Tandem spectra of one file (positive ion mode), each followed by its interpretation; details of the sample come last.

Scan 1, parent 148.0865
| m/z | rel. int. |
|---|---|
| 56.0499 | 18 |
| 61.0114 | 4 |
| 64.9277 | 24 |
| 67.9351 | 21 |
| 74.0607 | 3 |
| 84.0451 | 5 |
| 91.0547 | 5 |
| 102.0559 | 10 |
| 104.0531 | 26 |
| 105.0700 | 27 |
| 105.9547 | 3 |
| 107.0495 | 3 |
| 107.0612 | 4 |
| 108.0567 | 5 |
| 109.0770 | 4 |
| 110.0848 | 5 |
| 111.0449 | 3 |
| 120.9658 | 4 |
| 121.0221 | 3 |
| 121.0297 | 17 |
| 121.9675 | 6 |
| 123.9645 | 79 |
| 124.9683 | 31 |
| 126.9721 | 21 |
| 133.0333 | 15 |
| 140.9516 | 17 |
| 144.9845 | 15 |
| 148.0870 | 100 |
Best ion formula, uncertain: C8H10N3+. This scan alone may not settle the call. Some main peaks are unassigned, so the spectrum may be mixed. tR 310 s.

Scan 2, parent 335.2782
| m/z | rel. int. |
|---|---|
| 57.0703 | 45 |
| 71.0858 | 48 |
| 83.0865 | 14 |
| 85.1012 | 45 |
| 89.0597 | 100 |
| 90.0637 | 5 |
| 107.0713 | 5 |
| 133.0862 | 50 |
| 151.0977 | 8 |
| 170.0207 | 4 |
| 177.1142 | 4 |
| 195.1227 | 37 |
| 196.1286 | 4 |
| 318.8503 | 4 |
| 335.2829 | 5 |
Tentatively 2-[2-[2-(2-decoxyethoxy)ethoxy]ethoxy]ethanol, CCCCCCCCCCOCCOCCOCCOCCO or a related isomer (C18H38O5, [M+H]+). tR 310 s.
Assigned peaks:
- 57.0703: C4H9+
- 71.0858: C5H11+
- 83.0865: C6H11+
- 85.1012: C6H13+
- 107.0713: C4H11O3+
- 151.0977: C6H15O4+
- 195.1227: C8H19O5+
- 335.2829: C18H39O5+ (precursor)
Candidates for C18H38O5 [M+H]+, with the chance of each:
- 2-[2-[2-(2-decoxyethoxy)ethoxy]ethoxy]ethanol, CCCCCCCCCCOCCOCCOCCOCCO, p=70%
- not listed, p=30%

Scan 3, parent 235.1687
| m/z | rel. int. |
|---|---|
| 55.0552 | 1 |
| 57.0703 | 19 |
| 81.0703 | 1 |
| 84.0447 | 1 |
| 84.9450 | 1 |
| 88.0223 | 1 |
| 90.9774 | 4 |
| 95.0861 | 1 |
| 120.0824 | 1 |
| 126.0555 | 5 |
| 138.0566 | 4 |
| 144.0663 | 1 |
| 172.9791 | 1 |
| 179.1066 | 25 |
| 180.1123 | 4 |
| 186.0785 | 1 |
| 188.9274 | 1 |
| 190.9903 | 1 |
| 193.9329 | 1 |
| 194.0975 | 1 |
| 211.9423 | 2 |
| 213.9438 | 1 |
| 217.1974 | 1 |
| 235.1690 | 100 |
Likely 3,5-Ditert-butyl-4-hydroxybenzaldehyde, CC(C)(C)c1cc(C=O)cc(C(C)(C)C)c1O (C15H22O2, [M+H]+). This scan alone may not settle the call. tR 315 s.
Assigned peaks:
- 57.0703: C4H9+ (piece *C(C)(C)C)
- 95.0861: C7H11+
- 179.1066: C11H15O2+ (piece *c1cc(C=O)cc(C(C)(C)C)c1O)
- 235.1690: C15H23O2+ (precursor)
Candidates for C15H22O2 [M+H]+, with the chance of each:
- 3,5-Ditert-butyl-4-hydroxybenzaldehyde, CC(C)(C)c1cc(C=O)cc(C(C)(C)C)c1O, p=80%
- 3,5-Di-tert-butylsalicylaldehyde, CC(C)(C)c1cc(C=O)c(O)c(C(C)(C)C)c1, p=7%
- not listed, p=13%

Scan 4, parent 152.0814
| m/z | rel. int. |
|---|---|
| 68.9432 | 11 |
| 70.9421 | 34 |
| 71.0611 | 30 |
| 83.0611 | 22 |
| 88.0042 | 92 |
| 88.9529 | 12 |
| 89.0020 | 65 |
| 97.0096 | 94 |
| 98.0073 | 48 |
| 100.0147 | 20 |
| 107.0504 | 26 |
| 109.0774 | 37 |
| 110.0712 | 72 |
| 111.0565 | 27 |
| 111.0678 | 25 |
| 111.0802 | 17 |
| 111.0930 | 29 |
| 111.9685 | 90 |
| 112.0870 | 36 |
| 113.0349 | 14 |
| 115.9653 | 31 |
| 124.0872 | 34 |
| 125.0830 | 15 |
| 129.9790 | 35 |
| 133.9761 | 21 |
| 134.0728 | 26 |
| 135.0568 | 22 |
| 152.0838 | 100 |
Ion C7H10N3O+, likely [M+H]+ of C7H9N3O; structure open. tR 318 s.

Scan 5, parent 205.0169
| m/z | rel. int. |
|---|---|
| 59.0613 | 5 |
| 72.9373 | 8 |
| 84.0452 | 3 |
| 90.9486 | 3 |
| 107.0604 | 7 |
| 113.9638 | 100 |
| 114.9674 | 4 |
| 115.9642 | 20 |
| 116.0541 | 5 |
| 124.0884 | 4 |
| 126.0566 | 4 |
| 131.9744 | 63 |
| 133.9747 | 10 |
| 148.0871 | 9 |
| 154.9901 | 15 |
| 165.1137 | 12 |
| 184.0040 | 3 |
Reads as inorganic or metal-containing ion. This scan alone may not settle the call. tR 319 s.

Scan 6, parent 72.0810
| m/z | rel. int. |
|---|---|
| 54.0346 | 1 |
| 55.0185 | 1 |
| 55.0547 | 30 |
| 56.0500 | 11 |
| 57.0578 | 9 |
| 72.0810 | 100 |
Ion C4H10N+, likely [M+H]+ of C4H9N; structure open. tR 319 s.
Assigned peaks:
- 55.0547: C4H7+
- 56.0500: C3H6N+
- 72.0810: C4H10N+ (precursor)

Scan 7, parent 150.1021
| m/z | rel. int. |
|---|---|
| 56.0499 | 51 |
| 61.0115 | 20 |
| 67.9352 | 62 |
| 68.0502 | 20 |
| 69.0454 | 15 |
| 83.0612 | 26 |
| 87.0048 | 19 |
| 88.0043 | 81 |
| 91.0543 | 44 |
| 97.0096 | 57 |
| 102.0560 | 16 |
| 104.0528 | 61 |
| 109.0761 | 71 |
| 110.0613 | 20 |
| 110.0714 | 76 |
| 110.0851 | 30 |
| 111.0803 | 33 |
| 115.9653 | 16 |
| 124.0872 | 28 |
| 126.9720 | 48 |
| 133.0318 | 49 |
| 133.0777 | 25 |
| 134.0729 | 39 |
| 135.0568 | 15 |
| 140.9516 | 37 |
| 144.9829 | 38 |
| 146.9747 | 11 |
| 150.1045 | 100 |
Best ion formula, uncertain: C8H12N3+. This scan alone may not settle the call. tR 320 s.

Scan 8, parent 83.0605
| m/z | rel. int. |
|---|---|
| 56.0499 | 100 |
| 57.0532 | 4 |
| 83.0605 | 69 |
Ion C4H7N2+, likely [M+H]+ of C4H6N2; structure open. tR 322 s.
Assigned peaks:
- 56.0499: C3H6N+
- 83.0605: C4H7N2+ (precursor)
Candidates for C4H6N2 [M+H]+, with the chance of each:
- Fomepizole, Cc1cn[nH]c1, p=15%
- 4-methylimidazole, Cc1cnc[nH]1, p=8%
- 1-Methylimidazole, Cn1ccnc1, p=8%
- 2-Methylimidazole, Cc1ncc[nH]1, p=4%
- not listed, p=65%

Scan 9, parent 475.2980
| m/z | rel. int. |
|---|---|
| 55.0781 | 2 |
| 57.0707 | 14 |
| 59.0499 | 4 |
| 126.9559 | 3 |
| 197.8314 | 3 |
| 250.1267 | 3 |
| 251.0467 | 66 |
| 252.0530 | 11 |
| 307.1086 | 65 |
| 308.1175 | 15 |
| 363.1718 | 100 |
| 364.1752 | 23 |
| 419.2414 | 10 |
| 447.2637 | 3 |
Ion C28H44O4P+, likely [M+H]+ of C28H43O4P; structure open. Class: Organic phosphoric acids and derivatives. tR 323 s.
Assigned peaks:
- 57.0707: C4H9+
- 307.1086: C16H20O4P+
- 363.1718: C20H28O4P+
Candidates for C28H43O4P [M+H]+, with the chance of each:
- bis(2,4-ditert-butylphenyl) hydrogen phosphate, CC(C)(C)c1ccc(OP(=O)(O)Oc2ccc(C(C)(C)C)cc2C(C)(C)C)c(C(C)(C)C)c1, p=30%
- bis(2,6-ditert-butylphenyl) hydrogen phosphate, CC(C)(C)c1cccc(C(C)(C)C)c1OP(=O)(O)Oc1c(C(C)(C)C)cccc1C(C)(C)C, p=7%
- CC(C)(C)CC(C)(C)c1ccc(OP(=O)(O)Oc2ccc(C(C)(C)CC(C)(C)C)cc2)cc1, p=4%
- bis(3,5-ditert-butylphenyl) hydrogen phosphate, CC(C)(C)c1cc(OP(=O)(O)Oc2cc(C(C)(C)C)cc(C(C)(C)C)c2)cc(C(C)(C)C)c1, p=3%
- not listed, p=56%

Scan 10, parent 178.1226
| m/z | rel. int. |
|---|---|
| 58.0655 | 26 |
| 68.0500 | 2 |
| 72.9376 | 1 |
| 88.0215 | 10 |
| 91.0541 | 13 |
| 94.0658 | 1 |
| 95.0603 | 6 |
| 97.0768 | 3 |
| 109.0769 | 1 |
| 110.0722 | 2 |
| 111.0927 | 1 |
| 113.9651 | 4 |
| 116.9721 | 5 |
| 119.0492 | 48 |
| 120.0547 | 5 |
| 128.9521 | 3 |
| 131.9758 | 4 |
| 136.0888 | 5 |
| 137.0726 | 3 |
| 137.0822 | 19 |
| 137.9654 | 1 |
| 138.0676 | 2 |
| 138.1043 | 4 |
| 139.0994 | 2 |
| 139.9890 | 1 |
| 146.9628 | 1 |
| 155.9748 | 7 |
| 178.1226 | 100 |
Ion C11H16NO+, likely [M]+ of C11H16NO; structure open. tR 324 s.
Assigned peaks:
- 58.0655: C3H8N+
- 91.0541: C7H7+
- 119.0492: C8H7O+
- 178.1226: C11H16NO+ (precursor)
Candidates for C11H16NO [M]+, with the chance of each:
- trimethyl(phenacyl)azanium, C[N+](C)(C)CC(=O)c1ccccc1, p=16%
- (3-formylphenyl)methyl-trimethylazanium, C[N+](C)(C)Cc1cccc(C=O)c1, p=4%
- (2-formylphenyl)methyl-trimethylazanium, C[N+](C)(C)Cc1ccccc1C=O, p=3%
- not listed, p=77%

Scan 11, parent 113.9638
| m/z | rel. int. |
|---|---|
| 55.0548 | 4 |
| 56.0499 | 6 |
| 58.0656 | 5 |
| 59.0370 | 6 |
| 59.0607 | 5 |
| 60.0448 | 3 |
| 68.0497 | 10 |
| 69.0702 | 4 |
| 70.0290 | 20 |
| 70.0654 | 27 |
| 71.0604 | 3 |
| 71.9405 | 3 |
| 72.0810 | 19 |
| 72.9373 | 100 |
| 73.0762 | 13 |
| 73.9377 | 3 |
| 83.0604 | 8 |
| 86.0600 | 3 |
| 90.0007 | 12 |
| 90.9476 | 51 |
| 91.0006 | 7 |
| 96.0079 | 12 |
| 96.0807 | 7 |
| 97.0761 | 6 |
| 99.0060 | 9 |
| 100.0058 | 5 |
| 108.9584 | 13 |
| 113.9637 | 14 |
Likely iron adduct ion: FeC2H4NO+. tR 324 s.

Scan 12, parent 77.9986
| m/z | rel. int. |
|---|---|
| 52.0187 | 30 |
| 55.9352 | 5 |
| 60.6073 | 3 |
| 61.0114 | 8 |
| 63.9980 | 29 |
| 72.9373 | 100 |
Reads as inorganic or metal-containing ion. This scan alone may not settle the call. tR 325 s.

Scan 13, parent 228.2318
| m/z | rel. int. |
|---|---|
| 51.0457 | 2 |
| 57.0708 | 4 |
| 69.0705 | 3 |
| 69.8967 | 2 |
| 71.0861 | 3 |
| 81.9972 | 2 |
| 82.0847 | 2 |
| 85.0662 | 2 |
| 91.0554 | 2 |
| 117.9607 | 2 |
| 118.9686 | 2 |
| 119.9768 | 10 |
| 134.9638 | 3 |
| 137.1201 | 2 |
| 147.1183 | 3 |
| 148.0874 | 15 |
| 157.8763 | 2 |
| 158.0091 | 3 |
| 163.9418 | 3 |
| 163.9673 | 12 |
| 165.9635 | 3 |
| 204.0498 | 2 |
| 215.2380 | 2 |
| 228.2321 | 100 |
Best ion formula, uncertain: C14H30NO+. This scan alone may not settle the call. tR 325 s.

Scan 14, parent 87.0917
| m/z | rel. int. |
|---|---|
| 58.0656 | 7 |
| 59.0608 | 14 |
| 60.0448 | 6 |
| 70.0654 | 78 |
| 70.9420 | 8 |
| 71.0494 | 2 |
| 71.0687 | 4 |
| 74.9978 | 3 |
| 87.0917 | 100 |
Tentatively Piperazine, C1CNCCN1 (C4H10N2, [M+H]+). tR 328 s.
Assigned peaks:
- 58.0656: C3H8N+
- 59.0608: C2H7N2+
- 70.0654: C4H8N+
- 87.0917: C4H11N2+ (precursor)
Candidates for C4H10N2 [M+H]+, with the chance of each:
- Piperazine, C1CNCCN1, p=70%
- pyrrolidin-3-amine, NC1CCNC1, p=4%
- not listed, p=26%

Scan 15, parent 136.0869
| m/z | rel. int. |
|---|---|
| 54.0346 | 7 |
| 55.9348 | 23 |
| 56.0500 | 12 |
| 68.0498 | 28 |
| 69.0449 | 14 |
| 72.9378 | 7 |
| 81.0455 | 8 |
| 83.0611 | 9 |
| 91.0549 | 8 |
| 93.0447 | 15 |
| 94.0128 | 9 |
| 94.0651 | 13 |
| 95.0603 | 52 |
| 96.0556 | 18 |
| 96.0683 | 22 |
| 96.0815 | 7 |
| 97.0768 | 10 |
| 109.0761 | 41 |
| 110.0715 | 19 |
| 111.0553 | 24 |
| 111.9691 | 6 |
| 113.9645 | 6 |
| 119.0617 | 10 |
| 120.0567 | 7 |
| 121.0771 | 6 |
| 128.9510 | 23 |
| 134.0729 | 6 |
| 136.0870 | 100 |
Best ion formula, uncertain: C7H10N3+. tR 328 s.
Assigned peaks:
- 54.0346: C3H4N+
- 56.0500: C3H6N+
- 68.0498: C4H6N+
- 69.0449: C3H5N2+
- 81.0455: C4H5N2+
- 83.0611: C4H7N2+
- 93.0447: C5H5N2+
- 94.0651: C6H8N+
- 95.0603: C5H7N2+
- 96.0556: C4H6N3+
- 96.0815: C6H10N+
- 97.0768: C5H9N2+
- 109.0761: C6H9N2+
- 110.0715: C5H8N3+
- 119.0617: C7H7N2+
- 120.0567: C6H6N3+
- 136.0870: C7H10N3+ (precursor)

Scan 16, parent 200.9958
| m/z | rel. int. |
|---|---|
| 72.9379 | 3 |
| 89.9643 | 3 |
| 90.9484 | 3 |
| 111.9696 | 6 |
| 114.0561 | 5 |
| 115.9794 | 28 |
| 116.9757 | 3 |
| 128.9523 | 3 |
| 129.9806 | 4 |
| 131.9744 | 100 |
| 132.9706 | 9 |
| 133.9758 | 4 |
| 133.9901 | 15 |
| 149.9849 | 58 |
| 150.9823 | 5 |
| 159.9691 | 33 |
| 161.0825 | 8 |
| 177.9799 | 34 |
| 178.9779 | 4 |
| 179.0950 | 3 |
Reads as inorganic or metal-containing ion. tR 329 s.

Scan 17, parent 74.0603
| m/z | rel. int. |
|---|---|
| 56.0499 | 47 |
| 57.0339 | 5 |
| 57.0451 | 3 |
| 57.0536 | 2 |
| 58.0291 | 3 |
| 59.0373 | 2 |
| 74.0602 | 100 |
Ion C3H8NO+, likely [M+H]+ of C3H7NO; structure open. tR 329 s.
Assigned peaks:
- 56.0499: C3H6N+
- 57.0339: C3H5O+
- 58.0291: C2H4NO+
- 74.0602: C3H8NO+ (precursor)
Candidates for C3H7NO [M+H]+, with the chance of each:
- Aminoacetone, CC(=O)CN, p=42%
- Acetone oxime, CC(C)=NO, p=6%
- N-Methylacetamide, CNC(C)=O, p=3%
- 3-Aminopropanal, NCCC=O, p=3%
- not listed, p=46%

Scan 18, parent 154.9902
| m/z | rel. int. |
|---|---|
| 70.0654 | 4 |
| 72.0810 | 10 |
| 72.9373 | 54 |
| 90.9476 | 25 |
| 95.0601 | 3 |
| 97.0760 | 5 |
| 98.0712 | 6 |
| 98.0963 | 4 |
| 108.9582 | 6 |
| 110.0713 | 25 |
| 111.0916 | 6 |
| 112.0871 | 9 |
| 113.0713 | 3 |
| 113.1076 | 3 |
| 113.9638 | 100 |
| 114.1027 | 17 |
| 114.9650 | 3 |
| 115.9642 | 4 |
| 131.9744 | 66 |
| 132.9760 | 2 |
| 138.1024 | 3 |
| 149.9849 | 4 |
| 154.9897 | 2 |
Reads as inorganic or metal-containing ion. tR 330 s.

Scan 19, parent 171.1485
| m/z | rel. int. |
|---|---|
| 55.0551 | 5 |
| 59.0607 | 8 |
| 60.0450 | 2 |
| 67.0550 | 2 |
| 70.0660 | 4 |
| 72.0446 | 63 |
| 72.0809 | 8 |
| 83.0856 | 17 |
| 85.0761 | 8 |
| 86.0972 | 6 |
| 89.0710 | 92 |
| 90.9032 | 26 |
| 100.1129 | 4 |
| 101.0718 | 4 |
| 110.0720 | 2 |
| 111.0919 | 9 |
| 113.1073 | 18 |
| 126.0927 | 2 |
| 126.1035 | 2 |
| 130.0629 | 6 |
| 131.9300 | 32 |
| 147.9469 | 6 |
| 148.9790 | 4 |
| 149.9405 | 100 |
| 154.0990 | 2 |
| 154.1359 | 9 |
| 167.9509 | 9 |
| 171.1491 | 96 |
Ion C9H19N2O+, likely [M+H]+ of C9H18N2O; structure open. tR 330 s.
Assigned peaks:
- 55.0551: C4H7+
- 59.0607: C2H7N2+
- 72.0446: C3H6NO+
- 72.0809: C4H10N+
- 83.0856: C6H11+
- 85.0761: C4H9N2+
- 86.0972: C5H12N+
- 89.0710: C3H9N2O+
- 101.0718: C4H9N2O+
- 111.0919: C6H11N2+
- 113.1073: C6H13N2+
- 171.1491: C9H19N2O+ (precursor)

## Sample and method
Mass spectrometer: Q-Exactive
This injection: run type: blank
Study: Mouse Fecal Metabolites
Tags: Mouse, Fecal, Feces
MassIVE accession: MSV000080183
